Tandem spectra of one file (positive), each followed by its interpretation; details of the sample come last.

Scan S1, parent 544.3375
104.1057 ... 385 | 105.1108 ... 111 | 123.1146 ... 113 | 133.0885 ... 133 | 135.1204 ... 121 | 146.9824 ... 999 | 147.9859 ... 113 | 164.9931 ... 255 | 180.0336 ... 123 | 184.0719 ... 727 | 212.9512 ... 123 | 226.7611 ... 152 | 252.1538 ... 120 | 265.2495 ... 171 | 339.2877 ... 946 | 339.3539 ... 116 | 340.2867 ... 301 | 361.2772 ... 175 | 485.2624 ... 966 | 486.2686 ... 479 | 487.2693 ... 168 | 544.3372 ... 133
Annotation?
Losses from the precursor: C3H9N to 485.2624. C26H52NNaO7P+; most likely C26H52NO7P as [M+Na]+. No structure assigned. Likely class: Glycerophospholipids. A better scan would help confirm this. RT 6.9 min.

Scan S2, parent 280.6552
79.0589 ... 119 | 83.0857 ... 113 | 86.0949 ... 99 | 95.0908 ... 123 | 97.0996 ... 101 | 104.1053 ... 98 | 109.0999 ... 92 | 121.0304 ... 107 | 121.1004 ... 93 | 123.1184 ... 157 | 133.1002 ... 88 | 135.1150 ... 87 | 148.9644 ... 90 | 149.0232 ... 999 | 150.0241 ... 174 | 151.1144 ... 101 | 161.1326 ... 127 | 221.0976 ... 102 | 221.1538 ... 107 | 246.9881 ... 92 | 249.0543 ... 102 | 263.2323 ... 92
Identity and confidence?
Unassigned. RT 6.9 min.

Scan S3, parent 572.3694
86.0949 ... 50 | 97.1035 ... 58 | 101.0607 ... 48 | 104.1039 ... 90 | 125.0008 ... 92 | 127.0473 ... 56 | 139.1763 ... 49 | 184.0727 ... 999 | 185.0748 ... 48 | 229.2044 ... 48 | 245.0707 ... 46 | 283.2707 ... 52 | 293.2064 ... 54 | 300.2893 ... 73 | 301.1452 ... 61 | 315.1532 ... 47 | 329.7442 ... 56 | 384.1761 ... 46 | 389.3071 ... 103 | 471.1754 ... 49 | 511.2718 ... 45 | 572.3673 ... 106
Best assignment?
Probably LPC 22:4, C30H54NO7P, as [M+H]+. RT 7.0 min.

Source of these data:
Species named by the depositors: Pseudomonas aeruginosa group
Instrument: maXis
Setting: pH 6
Health: cystic fibrosis
Material: sputum culture in artificial CF medium
Project: WinCF pH Experiments
